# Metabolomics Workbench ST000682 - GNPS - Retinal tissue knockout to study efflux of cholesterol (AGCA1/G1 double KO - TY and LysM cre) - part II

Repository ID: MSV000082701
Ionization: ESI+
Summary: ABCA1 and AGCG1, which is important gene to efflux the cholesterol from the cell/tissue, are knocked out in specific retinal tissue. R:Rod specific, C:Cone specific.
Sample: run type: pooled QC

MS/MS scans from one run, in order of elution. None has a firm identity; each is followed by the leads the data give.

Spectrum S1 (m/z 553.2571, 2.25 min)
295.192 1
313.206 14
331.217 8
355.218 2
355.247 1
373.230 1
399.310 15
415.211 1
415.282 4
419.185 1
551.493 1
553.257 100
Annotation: Ion formula probably C33H38NaO6+. This ion alone may not settle the call.

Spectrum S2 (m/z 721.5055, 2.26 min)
415.255 11 C18H39O10+
416.258 13
589.326 36
589.423 36
629.360 8
629.504 100 C36H69O8+ (H5NaO4 lost)
721.507 61 C36H74NaO12+ precursor
Annotation: Ion formula probably C36H74NaO12+. This ion alone may not settle the call. (p = 0.58)

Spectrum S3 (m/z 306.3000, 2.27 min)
57.073 10
71.087 4 C5H11+
89.060 36
107.071 100 C4H11O3+
227.197 8
289.267 17
306.299 4 C17H40NO3+ precursor
Annotation: Ion formula probably C17H40NO3+. A better scan would help confirm this. (p = 0.72).
Chance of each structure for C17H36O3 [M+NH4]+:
  2-(2-tridecoxyethoxy)ethanol, CCCCCCCCCCCCCOCCOCCO: 15%
  not listed: 85%
